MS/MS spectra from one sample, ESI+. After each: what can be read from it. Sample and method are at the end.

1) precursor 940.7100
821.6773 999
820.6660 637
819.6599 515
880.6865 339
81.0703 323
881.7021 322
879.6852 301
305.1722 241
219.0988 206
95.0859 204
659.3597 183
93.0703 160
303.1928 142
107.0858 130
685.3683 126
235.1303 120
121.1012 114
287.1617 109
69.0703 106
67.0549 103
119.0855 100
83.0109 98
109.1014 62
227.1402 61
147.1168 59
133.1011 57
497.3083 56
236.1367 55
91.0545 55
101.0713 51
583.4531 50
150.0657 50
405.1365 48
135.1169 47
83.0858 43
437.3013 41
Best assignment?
Small ions: 147.1168 C11H15+, 119.0855 C9H11+, 109.1014 C8H13+, 107.0858 C8H11+, 101.0713 C4H9N2O+, 95.0859 C7H11+, 93.0703 C7H9+, 91.0545 C7H7+, 81.0703 C6H9+, 69.0703 C5H9+, 67.0549 C5H7+. No confident formula. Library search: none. tR 10.3 min.

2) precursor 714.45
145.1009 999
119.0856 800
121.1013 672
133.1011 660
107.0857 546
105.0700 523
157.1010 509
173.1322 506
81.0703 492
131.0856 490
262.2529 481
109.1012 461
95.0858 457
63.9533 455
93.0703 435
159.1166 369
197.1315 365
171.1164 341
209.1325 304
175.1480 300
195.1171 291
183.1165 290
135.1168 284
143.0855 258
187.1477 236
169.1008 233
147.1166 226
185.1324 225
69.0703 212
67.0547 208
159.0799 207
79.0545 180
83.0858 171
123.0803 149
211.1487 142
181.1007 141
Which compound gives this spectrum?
Small ions: 173.1322 C13H17+, 171.1164 C13H15+, 169.1008 C13H13+, 159.1166 C12H15+, 157.1010 C12H13+, 147.1166 C11H15+, 145.1009 C11H13+, 143.0855 C11H11+, 131.0856 C10H11+, 123.0803 C8H11O+, 119.0856 C9H11+, 109.1012 C8H13+, 107.0857 C8H11+, 105.0700 C8H9+, 95.0858 C7H11+, 93.0703 C7H9+, 83.0858 C6H11+, 81.0703 C6H9+, 79.0545 C6H7+, 69.0703 C5H9+, 67.0547 C5H7+. No confident formula. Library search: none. tR 9.2 min.

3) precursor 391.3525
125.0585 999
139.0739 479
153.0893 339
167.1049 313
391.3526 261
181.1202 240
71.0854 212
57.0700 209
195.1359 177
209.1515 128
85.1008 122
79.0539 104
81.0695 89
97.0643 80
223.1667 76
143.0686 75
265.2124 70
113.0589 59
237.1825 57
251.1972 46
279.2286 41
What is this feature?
Small ions: 85.1008 C6H13+, 81.0695 C6H9+, 79.0539 C6H7+, 71.0854 C5H11+, 57.0700 C4H9+. No confident formula. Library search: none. tR 9.0 min.

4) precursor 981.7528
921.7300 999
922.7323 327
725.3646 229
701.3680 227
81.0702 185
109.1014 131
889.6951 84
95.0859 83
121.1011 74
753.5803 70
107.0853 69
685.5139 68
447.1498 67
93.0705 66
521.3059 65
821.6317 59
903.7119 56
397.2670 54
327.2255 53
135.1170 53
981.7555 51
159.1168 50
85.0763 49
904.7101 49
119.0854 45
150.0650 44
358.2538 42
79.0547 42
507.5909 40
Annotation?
Small ions: 159.1168 C12H15+, 109.1014 C8H13+, 107.0853 C8H11+, 95.0859 C7H11+, 93.0705 C7H9+, 81.0702 C6H9+. No confident formula. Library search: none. tR 9.8 min.

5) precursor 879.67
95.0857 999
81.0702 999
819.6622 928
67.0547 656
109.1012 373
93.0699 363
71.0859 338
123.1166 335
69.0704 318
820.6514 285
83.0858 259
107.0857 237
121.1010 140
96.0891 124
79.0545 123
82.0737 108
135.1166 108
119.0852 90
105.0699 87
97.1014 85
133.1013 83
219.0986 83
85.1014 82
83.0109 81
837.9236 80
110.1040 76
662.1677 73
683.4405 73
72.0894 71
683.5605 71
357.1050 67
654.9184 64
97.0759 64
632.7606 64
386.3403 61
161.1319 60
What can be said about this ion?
Small ions: 123.1166 C9H15+, 119.0852 C9H11+, 109.1012 C8H13+, 107.0857 C8H11+, 105.0699 C8H9+, 97.1014 C7H13+, 97.0759 C5H9N2+, 95.0857 C7H11+, 93.0699 C7H9+, 85.1014 C6H13+, 83.0858 C6H11+, 81.0702 C6H9+, 79.0545 C6H7+, 71.0859 C5H11+, 69.0704 C5H9+, 67.0547 C5H7+. No confident formula. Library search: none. tR 10.8 min.

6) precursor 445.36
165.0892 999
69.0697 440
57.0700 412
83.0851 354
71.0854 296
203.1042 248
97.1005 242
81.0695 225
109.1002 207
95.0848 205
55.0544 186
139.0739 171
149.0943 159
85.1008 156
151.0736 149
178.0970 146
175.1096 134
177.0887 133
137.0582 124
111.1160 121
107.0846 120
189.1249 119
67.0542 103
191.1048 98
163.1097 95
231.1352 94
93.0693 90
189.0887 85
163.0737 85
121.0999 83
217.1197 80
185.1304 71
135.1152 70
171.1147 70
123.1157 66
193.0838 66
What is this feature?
Small ions: 85.1008 C6H13+, 83.0851 C6H11+, 81.0695 C6H9+, 71.0854 C5H11+, 69.0697 C5H9+, 67.0542 C5H7+, 57.0700 C4H9+, 55.0544 C4H7+. No confident formula. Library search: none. tR 9.0 min.

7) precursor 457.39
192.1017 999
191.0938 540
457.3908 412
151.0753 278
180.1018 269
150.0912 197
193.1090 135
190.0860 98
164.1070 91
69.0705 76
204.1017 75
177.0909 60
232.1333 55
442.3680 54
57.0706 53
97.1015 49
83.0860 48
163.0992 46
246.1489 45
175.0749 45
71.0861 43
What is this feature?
Small ions: 164.1070 C10H14NO+, 69.0705 C5H9+, 57.0706 C4H9+. No confident formula. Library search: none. tR 9.3 min.

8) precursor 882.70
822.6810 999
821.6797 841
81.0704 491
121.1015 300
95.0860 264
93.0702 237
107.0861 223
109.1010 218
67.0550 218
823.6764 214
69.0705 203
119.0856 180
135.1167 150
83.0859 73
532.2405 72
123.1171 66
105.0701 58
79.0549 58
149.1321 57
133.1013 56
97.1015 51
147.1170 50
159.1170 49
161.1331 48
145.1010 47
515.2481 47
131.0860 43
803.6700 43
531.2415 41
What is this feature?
Small ions: 149.1321 C11H17+, 147.1170 C11H15+, 123.1171 C9H15+, 119.0856 C9H11+, 109.1010 C8H13+, 107.0861 C8H11+, 105.0701 C8H9+, 97.1015 C7H13+, 95.0860 C7H11+, 93.0702 C7H9+, 83.0859 C6H11+, 81.0704 C6H9+, 79.0549 C6H7+, 69.0705 C5H9+. No confident formula. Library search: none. tR 10.3 min.

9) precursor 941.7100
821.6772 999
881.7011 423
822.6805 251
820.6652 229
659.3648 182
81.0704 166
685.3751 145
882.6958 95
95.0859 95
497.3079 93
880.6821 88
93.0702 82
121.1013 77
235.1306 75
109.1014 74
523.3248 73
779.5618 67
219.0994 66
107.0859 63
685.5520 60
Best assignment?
Small ions: 109.1014 C8H13+, 107.0859 C8H11+, 95.0859 C7H11+, 93.0702 C7H9+, 81.0704 C6H9+. No confident formula. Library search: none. tR 10.2 min.

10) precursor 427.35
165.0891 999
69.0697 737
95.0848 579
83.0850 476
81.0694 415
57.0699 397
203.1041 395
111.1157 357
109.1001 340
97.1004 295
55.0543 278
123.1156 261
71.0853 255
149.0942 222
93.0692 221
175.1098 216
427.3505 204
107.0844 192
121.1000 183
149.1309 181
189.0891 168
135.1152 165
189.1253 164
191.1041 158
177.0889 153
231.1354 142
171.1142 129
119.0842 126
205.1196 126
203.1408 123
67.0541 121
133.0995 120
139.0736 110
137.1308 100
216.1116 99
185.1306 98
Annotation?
Small ions: 83.0850 C6H11+, 81.0694 C6H9+, 71.0853 C5H11+, 69.0697 C5H9+, 67.0541 C5H7+, 57.0699 C4H9+, 55.0543 C4H7+. No confident formula. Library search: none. tR 9.0 min.

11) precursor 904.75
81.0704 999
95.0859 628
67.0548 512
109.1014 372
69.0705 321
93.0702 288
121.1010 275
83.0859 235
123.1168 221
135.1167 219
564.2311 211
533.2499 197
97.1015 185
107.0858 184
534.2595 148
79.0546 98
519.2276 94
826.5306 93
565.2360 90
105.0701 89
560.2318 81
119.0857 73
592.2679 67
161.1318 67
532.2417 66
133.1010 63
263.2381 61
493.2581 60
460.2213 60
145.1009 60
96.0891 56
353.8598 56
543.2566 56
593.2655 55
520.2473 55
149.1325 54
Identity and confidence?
Best ion formula, uncertain: C59H99O6+. The selected precursor is its M+1 isotope peak. (p = 0.54). tR 10.5 min.

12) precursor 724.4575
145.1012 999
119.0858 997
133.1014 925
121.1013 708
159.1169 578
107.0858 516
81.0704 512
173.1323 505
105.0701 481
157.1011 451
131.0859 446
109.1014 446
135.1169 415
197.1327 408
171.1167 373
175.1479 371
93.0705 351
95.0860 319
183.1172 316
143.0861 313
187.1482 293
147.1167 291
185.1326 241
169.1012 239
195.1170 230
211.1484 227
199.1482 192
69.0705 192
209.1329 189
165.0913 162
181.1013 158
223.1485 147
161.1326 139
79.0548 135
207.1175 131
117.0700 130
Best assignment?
Small ions: 173.1323 C13H17+, 171.1167 C13H15+, 169.1012 C13H13+, 161.1326 C12H17+, 159.1169 C12H15+, 157.1011 C12H13+, 147.1167 C11H15+, 145.1012 C11H13+, 143.0861 C11H11+, 131.0859 C10H11+, 119.0858 C9H11+, 117.0700 C9H9+, 109.1014 C8H13+, 107.0858 C8H11+, 105.0701 C8H9+, 95.0860 C7H11+, 93.0705 C7H9+, 81.0704 C6H9+, 79.0548 C6H7+, 69.0705 C5H9+. No confident formula. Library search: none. tR 9.1 min.

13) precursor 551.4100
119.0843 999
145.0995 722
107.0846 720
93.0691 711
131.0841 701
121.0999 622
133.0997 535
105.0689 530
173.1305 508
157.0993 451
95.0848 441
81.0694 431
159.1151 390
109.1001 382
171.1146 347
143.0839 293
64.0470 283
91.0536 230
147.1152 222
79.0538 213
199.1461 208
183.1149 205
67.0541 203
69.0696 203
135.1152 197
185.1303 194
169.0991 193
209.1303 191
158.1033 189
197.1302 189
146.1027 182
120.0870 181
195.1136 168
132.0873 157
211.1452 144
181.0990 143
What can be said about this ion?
Small ions: 81.0694 C6H9+, 79.0538 C6H7+, 69.0696 C5H9+, 67.0541 C5H7+. No confident formula. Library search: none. tR 9.0 min.

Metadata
Organism: Euphorbiaceae
MS platform: Q-Exactive Plus
Preparation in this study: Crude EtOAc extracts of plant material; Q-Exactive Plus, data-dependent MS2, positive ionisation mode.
Material: plant crude extract
Setting: New Caledonia
Method: Q-Exactive Plus, ddMS2, positive mode
Extract: ethyl acetate
Title: New Caledonian Euphorbiaceae part1
